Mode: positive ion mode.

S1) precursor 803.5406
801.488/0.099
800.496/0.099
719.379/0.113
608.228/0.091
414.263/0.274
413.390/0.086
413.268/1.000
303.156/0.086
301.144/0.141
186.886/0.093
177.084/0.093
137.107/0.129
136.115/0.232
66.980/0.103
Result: Best ion formula, uncertain: C48H76NaO8+. This scan alone may not settle the call. Confidence 0.81. Eluted at 483 s.

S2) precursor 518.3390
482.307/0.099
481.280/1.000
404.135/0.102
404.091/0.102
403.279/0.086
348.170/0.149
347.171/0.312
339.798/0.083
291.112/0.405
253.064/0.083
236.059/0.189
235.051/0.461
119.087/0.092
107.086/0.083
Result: Best ion formula, uncertain: C30H49NO4P+. This scan alone may not settle the call. Much of the strong signal is not assigned to this ion. Eluted at 487 s.

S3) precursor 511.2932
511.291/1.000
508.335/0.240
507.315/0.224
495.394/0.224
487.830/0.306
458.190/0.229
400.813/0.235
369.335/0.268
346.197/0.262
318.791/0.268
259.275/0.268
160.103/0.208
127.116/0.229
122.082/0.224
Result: Best ion formula, uncertain: C29H45NaO4P+. Another ion of the same compound would help confirm this. Much of the strong signal is not assigned to this ion. Eluted at 488 s.

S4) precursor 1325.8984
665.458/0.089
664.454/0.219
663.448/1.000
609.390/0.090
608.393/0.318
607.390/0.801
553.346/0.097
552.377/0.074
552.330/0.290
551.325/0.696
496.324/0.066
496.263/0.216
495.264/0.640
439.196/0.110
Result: Best ion formula, uncertain: C84H127O8P2+. Another ion of the same compound would help confirm this. Much of the strong signal is not assigned to this ion. Eluted at 493 s.

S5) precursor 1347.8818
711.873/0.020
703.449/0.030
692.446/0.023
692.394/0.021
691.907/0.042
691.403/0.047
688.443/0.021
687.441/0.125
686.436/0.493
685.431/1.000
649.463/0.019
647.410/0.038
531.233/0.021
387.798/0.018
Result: Best ion formula, uncertain: C84H126NaO8P2+. Another ion of the same compound would help confirm this. Much of the strong signal is not assigned to this ion. Eluted at 494 s.

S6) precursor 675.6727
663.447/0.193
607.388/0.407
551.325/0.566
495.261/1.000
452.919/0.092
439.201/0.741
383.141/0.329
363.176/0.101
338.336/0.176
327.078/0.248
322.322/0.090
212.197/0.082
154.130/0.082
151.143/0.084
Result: Best ion formula, uncertain: C44H87N2O2+. This scan alone may not settle the call. Much of the strong signal is not assigned to this ion. Eluted at 497 s.

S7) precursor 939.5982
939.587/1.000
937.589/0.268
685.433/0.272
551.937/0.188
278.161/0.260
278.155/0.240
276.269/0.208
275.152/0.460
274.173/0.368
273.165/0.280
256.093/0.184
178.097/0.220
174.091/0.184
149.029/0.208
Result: Best ion formula, uncertain: C56H84NaO10+. Another ion of the same compound would help confirm this. Confidence 0.79. Eluted at 498 s.

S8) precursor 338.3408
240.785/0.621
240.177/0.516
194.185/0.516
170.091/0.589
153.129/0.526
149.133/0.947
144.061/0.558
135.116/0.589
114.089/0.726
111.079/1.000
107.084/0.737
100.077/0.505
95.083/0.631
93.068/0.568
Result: Best ion formula, uncertain: C22H44NO+. This scan alone may not settle the call. Much of the strong signal is not assigned to this ion. Eluted at 514 s.

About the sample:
Instrument: maXis
Extract: methanol
Run type: standard
Dose: 10 µM
Data set: NIH Pharmacologically Active Library
